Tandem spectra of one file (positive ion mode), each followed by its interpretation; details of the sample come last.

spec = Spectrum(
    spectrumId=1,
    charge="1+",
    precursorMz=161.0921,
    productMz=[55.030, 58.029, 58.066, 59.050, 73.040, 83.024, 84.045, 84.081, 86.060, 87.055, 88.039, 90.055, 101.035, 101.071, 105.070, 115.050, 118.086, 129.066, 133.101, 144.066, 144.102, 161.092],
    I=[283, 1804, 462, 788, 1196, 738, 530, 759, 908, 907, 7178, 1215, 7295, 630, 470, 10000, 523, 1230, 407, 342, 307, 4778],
    ion=["", "C2H4NO+ loss of C4H9NO2", "C3H8N+ loss of C3H5NO3", "C3H7O+ loss of C3H6N2O2", "C2H5N2O+ loss of C4H8O2", "C3H3N2O+ loss of C3H10O2", "C4H6NO+ loss of C2H7NO2", "C5H10N+ loss of CH3NO3", "C4H8NO+ loss of C2H5NO2", "C3H7N2O+ loss of C3H6O2", "C3H6NO2+ loss of C3H7NO", "C3H8NO2+ loss of C3H5NO", "C3H5N2O2+ loss of C3H8O", "C4H9N2O+ loss of C2H4O2", "", "C4H7N2O2+ loss of C2H6O", "C5H12NO2+ loss of HNCO", "C5H9N2O2+ loss of CH4O", "", "", "", "C6H13N2O3+ precursor"]
)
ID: Likely 4-ethoxy-5-methoxyimidazolidin-2-one, CCOC1NC(=O)NC1OC (C6H12N2O3, [M+H]+). Estimated probability 0.74. RT 0.7 min.
Ranked candidates for C6H12N2O3 [M+H]+: 4-ethoxy-5-methoxyimidazolidin-2-one, CCOC1NC(=O)NC1OC 74% | ethyl 2-(methoxycarbonylamino)ethanimidate, CCOC(=N)CNC(=O)OC 4% | not listed 22%

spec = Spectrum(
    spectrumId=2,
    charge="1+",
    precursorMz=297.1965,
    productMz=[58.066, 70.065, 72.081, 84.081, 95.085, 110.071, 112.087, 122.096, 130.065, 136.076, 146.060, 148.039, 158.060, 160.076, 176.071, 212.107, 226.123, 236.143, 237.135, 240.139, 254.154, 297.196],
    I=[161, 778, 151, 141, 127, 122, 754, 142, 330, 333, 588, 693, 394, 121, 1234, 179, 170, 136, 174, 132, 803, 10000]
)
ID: Fragments with one fitting formula: 136.076 C8H10NO+, 130.065 C9H8N+, 122.096 C8H12N+, 95.085 C7H11+, 84.081 C5H10N+, 72.081 C4H10N+, 70.065 C4H8N+, 58.066 C3H8N+. Often a marker: 136.076 (tyrosine immonium), 130.065 (indole methylene), 70.065 (proline immonium); isomers are possible. RT 0.7 min.

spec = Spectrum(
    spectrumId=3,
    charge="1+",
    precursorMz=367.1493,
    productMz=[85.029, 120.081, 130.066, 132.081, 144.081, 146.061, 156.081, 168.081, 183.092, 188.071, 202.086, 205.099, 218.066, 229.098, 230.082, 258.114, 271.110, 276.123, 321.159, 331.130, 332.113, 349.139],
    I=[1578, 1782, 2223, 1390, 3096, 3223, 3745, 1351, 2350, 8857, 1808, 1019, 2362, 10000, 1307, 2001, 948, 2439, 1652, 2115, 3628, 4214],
    ion=["C4H5O2+", "C8H10N+", "C9H8N+", "C9H10N+", "C10H10N+", "C9H8NO+", "C11H10N+", "C12H10N+ loss of C5H13NO7", "C12H11N2+ loss of C5H12O7", "C11H10NO2+ loss of C6H13NO5", "C12H12NO2+ loss of C5H11NO5", "", "C8H12NO6+ loss of C9H11NO", "C13H13N2O2+ loss of C4H10O5", "C13H12NO3+ loss of C4H11NO4", "", "", "C15H18NO4+ loss of C2H5NO3", "", "C17H19N2O5+ loss of 2 H2O", "C17H18NO6+ loss of H2O + NH3", "C17H21N2O6+ loss of H2O"]
)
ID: [M+H]+ of C17H22N2O7; best candidate, uncertain: 1-beta-D-Glucopyranosyl-L-tryptophan, NC(Cc1cn(C2OC(CO)C(O)C(O)C2O)c2ccccc12)C(=O)O. Estimated probability 0.67. RT 0.9 min.
Ranked candidates for C17H22N2O7 [M+H]+: 1-beta-D-Glucopyranosyl-L-tryptophan, NC(Cc1cn(C2OC(CO)C(O)C(O)C2O)c2ccccc12)C(=O)O 67% | Tryptophan 2-C-mannoside, NC(Cc1c(C2OC(CO)C(O)C(O)C2O)[nH]c2ccccc12)C(=O)O 9% | not listed 24%

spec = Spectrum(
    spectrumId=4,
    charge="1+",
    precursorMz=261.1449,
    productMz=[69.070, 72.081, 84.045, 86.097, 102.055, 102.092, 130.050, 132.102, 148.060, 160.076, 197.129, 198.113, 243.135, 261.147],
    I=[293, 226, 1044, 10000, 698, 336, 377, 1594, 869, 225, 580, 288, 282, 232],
    ion=["", "", "C4H6NO+ loss of C7H15NO4", "C5H12N+ loss of C6H9NO5", "C4H8NO2+ loss of C7H13NO3", "", "", "C6H14NO2+ loss of C5H7NO3", "C5H10NO4+ loss of C6H11NO", "", "C10H17N2O2+ loss of CH2O2 + H2O", "", "", "C11H21N2O5+ precursor"]
)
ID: [M+H]+ of C11H20N2O5; probably Leu-Glu, CC(C)CC(N)C(=O)NC(CCC(=O)O)C(=O)O or a near isomer. Likely class: Carboxylic acids and derivatives. Estimated probability 0.85. RT 0.9 min.
Ranked candidates for C11H20N2O5 [M+H]+: Leu-Glu, CC(C)CC(N)C(=O)NC(CCC(=O)O)C(=O)O 85% | not listed 15%

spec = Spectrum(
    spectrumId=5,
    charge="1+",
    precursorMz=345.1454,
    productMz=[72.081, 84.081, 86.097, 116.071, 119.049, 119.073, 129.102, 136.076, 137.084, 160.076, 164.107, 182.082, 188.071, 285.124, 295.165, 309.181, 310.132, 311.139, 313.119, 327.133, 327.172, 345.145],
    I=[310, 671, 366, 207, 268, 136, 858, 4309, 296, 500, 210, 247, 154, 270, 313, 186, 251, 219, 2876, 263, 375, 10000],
    ion=["C4H10N+", "C5H10N+", "C5H12N+", "C5H10NO2+", "C8H7O+", "", "C6H13N2O+", "C8H10NO+", "", "C10H10NO+ loss of C8H11NO4", "C10H14NO+ loss of C8H7NO4", "C9H12NO3+ loss of C9H9NO2", "", "C16H17N2O3+ loss of C2H4O2", "", "", "", "", "C17H17N2O4+ loss of CH4O", "", "", "C18H21N2O5+ precursor"]
)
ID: Ion formula probably C18H21N2O5+. Estimated probability 0.77. RT 0.8 min.

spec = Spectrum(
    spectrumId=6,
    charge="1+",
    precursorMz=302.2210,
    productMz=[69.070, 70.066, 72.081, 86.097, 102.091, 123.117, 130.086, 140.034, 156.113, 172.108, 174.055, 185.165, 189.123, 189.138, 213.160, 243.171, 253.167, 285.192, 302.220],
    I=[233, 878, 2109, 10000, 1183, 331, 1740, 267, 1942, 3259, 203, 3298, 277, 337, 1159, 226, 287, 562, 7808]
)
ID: Fragments with one fitting formula: 156.113 C7H14N3O+, 102.091 C5H12NO+, 86.097 C5H12N+, 72.081 C4H10N+, 70.066 C4H8N+. Often a marker: 86.097 (leucine or isoleucine immonium); isomers are possible. RT 0.7 min.

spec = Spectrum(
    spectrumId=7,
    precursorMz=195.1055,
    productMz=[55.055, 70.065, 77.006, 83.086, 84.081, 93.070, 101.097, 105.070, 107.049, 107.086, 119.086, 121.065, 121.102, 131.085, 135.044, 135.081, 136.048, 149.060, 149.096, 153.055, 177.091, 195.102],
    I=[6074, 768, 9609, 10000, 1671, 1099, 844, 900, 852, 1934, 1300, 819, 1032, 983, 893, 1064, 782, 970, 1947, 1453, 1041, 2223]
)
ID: Fragments with one fitting formula: 101.097 C6H13O+. RT 0.8 min.

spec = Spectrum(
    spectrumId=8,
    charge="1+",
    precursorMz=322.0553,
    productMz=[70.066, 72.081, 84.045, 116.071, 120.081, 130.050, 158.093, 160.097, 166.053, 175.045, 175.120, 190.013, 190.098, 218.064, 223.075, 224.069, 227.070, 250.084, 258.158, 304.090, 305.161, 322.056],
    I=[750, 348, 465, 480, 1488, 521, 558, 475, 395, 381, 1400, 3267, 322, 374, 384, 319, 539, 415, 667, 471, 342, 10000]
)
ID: Precursor loses C5H8O4 to 190.013. Fragments with one fitting formula: 158.093 C6H12N3O2+, 130.050 C5H8NO3+, 120.081 C8H10N+, 116.071 C5H10NO2+, 84.045 C4H6NO+, 72.081 C4H10N+, 70.066 C4H8N+. Often a marker: 120.081 (phenylalanine immonium), 70.066 (proline immonium); isomers are possible. RT 0.3 min.

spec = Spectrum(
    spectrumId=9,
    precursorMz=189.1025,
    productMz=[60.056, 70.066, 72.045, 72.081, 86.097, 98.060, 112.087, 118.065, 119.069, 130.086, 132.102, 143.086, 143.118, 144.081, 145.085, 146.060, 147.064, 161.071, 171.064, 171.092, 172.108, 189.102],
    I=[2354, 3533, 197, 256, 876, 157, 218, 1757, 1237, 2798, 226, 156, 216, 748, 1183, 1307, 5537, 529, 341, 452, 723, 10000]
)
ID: Ion formula probably C11H13N2O+. RT 0.9 min.

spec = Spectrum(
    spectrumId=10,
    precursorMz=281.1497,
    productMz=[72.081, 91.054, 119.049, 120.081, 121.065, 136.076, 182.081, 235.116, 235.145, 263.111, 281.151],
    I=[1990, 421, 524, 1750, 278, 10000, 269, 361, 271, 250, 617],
    ion=["C4H10N+", "C7H7+ loss of C7H14N2O4", "C8H7O+ loss of C6H14N2O3", "C8H10N+ loss of C6H11NO4", "", "C8H10NO+ loss of C6H11NO3", "", "", "", "", "C14H21N2O4+ precursor"]
)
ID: [M+H]+ of C14H20N2O4; a weak lead is Val-Tyr, CC(C)C(N)C(=O)NC(Cc1ccc(O)cc1)C(=O)O or something close to it. Likely class: Carboxylic acids and derivatives. Estimated probability 0.68. RT 0.6 min.
Ranked candidates for C14H20N2O4 [M+H]+: Val-Tyr, CC(C)C(N)C(=O)NC(Cc1ccc(O)cc1)C(=O)O 22% | Tyrosyl-Valine, CC(C)C(NC(=O)C(N)Cc1ccc(O)cc1)C(=O)O 5% | not listed 73%

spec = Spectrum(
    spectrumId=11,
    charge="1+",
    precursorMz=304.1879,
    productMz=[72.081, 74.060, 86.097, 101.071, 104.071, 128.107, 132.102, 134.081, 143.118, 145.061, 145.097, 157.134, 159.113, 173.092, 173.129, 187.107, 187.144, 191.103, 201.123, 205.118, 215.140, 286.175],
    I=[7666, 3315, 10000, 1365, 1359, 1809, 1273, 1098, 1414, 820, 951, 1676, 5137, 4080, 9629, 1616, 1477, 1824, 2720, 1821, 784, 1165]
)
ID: Fragments with one fitting formula: 173.129 C8H17N2O2+, 173.092 C7H13N2O3+, 159.113 C7H15N2O2+, 157.134 C8H17N2O+, 145.097 C6H13N2O2+, 145.061 C5H9N2O3+, 143.118 C7H15N2O+, 134.081 C5H12NO3+, 132.102 C6H14NO2+, 128.107 C7H14NO+, 104.071 C4H10NO2+, 101.071 C4H9N2O+, 86.097 C5H12N+, 74.060 C3H8NO+, 72.081 C4H10N+. Often a marker: 86.097 (leucine or isoleucine immonium); isomers are possible. Ranked ion formulas (unconfirmed): C13H26N3O5+ (score 0.50, explains 93%). RT 0.8 min.

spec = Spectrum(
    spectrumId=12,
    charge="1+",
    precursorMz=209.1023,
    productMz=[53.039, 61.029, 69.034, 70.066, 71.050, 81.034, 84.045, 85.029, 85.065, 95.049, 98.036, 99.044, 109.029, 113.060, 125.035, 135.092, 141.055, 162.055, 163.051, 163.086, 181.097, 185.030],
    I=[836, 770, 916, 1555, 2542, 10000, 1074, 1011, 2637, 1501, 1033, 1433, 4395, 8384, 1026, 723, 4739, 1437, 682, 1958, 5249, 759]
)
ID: Fragments with one fitting formula: 135.092 C8H11N2+, 125.035 C5H5N2O2+, 85.065 C5H9O+, 84.045 C4H6NO+, 71.050 C4H7O+, 70.066 C4H8N+, 61.029 C2H5O2+. Often a marker: 70.066 (proline immonium); isomers are possible. RT 0.4 min.

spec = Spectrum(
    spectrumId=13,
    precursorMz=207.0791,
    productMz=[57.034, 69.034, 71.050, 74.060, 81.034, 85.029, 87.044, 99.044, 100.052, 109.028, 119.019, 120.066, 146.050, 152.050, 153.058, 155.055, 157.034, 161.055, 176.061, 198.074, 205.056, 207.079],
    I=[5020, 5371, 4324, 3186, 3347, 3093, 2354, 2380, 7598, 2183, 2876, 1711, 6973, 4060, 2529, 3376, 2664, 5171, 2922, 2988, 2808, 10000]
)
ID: Fragments with one fitting formula: 152.050 C11H6N+, 120.066 C4H10NO3+, 99.044 C5H7O2+, 87.044 C4H7O2+, 85.029 C4H5O2+, 81.034 C5H5O+, 74.060 C3H8NO+, 71.050 C4H7O+, 69.034 C4H5O+, 57.034 C3H5O+. RT 0.4 min.

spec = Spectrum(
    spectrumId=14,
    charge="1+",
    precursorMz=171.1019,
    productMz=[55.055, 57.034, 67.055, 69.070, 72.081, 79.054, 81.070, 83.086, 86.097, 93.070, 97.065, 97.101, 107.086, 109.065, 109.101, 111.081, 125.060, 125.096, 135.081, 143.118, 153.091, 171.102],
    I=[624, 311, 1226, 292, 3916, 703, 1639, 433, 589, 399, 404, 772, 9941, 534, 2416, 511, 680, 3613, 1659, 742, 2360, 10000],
    ion=["C4H7+ loss of C5H8O3", "", "C5H7+ loss of C4H8O3", "", "", "C6H7+ loss of C3H8O3", "C6H9+ loss of C3H6O3", "C6H11+ loss of C3H4O3", "", "C7H9+ loss of C2H6O3", "C6H9O+ loss of C3H6O2", "C7H13+ loss of C2H2O3", "C8H11+ loss of CH2O2 + H2O", "C7H9O+ loss of C2H6O2", "C8H13+ loss of CH2O3", "C7H11O+ loss of C2H4O2", "C7H9O2+ loss of C2H6O", "C8H13O+ loss of CH2O2", "C9H11O+ loss of 2 H2O", "", "C9H13O2+ loss of H2O", "C9H15O3+ precursor"]
)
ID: Likely formula C9H14O3 ([M+H]+, ion C9H15O3+). Estimated probability 0.76. RT 0.8 min.

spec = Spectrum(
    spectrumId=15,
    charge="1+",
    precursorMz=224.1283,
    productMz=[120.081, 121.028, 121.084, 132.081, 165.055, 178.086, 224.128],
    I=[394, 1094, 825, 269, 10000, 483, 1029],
    ion=["", "C7H5O2+ loss of C5H13NO", "", "", "C9H9O3+ loss of C3H9N", "C10H12NO2+ loss of C2H6O", "C12H18NO3+ precursor"]
)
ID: Likely formula C12H18NO3 ([M]+, ion C12H18NO3+). Likely class: Benzene and substituted derivatives. Estimated probability 0.77. RT 0.6 min.
Ranked candidates for C12H18NO3 [M]+: 4-Hydroxybenzoylcholine, C[N+](C)(C)CCOC(=O)c1ccc(O)cc1 31% | not listed 69%

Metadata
Source given for the study: environmental samples
MS platform: Q Exactive
Study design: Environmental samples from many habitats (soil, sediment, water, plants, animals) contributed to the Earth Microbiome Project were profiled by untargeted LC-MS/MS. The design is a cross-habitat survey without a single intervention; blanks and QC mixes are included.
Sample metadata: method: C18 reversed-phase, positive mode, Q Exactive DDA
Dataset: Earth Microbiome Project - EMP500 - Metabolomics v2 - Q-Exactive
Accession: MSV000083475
